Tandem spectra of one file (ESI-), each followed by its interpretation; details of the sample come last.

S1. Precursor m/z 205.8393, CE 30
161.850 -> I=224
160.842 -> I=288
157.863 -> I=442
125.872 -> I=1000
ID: Reads as inorganic or metal-containing ion. RT 275 s.

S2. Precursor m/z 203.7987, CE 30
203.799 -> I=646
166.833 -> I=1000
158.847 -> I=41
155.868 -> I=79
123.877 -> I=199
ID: Reads as inorganic or metal-containing ion. This scan alone may not settle the call. RT 273 s.

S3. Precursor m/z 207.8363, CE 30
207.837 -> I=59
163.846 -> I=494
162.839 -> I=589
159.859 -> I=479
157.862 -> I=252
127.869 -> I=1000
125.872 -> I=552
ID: Reads as inorganic or metal-containing ion. RT 271 s.

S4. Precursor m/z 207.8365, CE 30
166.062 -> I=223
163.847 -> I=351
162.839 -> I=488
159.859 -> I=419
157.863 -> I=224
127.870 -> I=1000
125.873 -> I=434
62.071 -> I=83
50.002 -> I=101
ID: Reads as inorganic or metal-containing ion. RT 275 s.

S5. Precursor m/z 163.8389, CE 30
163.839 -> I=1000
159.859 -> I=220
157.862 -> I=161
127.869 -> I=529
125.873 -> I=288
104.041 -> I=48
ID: Reads as inorganic or metal-containing ion. RT 273 s.

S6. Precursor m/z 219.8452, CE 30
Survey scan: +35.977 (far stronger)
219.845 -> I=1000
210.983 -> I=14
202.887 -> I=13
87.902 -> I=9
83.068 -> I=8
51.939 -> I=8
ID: Reads as inorganic or metal-containing ion. RT 274 s.

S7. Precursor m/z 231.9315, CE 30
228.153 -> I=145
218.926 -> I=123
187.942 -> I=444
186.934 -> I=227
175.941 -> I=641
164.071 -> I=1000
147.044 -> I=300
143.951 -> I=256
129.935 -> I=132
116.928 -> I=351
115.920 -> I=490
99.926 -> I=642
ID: Reads as inorganic or metal-containing ion. RT 283 s.

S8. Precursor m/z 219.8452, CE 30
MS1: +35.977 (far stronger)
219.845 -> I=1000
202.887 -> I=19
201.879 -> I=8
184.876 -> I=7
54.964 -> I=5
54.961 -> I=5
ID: Reads as inorganic or metal-containing ion. RT 269 s.

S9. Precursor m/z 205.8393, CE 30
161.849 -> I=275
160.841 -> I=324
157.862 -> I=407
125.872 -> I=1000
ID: Reads as inorganic or metal-containing ion. RT 271 s.

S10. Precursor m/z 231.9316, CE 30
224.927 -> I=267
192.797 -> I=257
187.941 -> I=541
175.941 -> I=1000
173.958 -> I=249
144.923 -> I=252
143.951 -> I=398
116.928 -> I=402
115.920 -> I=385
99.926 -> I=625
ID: Reads as inorganic or metal-containing ion. RT 279 s.

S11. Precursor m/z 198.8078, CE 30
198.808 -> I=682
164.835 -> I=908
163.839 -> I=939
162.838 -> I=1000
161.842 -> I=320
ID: Reads as inorganic or metal-containing ion. RT 272 s.

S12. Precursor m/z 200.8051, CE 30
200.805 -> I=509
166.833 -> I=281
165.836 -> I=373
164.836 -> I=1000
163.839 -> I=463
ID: Reads as inorganic or metal-containing ion. RT 272 s.

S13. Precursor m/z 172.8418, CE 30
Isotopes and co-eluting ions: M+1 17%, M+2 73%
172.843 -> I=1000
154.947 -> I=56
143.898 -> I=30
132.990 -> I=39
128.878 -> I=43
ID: Reads as inorganic or metal-containing ion. RT 270 s.

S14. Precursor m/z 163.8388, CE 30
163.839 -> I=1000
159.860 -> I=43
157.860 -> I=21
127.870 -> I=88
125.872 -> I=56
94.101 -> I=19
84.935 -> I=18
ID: Reads as inorganic or metal-containing ion. RT 268 s.

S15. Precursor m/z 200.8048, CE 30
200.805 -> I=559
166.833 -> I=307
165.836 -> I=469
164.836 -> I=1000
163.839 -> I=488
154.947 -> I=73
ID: Reads as inorganic or metal-containing ion. RT 268 s.

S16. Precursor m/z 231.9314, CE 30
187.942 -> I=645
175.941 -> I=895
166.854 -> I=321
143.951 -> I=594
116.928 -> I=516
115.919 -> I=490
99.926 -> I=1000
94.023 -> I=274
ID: Reads as inorganic or metal-containing ion. RT 270 s.

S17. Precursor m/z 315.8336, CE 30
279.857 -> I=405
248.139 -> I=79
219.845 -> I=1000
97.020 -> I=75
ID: Reads as inorganic or metal-containing ion. RT 272 s.

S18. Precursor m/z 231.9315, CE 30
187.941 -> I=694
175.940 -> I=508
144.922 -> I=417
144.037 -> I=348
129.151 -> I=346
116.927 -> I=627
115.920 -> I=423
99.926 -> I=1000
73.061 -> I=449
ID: Reads as inorganic or metal-containing ion. RT 275 s.

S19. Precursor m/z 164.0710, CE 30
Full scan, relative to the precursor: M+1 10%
164.072 -> I=448 (precursor)
147.045 -> I=1000 (C9H7O2- loss of NH3)
72.009 -> I=392 (C2H2NO2- loss of C7H8)
ID: C9H10NO2-; most likely C9H11NO2 as [M-H]-. No structure assigned. RT 282 s.
Chance of each structure for C9H11NO2 [M-H]-: 0.16 Phenylalanine, NC(Cc1ccccc1)C(=O)O; 0.84 something else

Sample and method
MS platform: Thermo Q Exactive HF hybrid Orbitrap
Run type: pooled QC
Sample: chromatography: HILIC; XBridge BEH Amide (100 x 2.1mm,2.5um); material: HEK cells
Data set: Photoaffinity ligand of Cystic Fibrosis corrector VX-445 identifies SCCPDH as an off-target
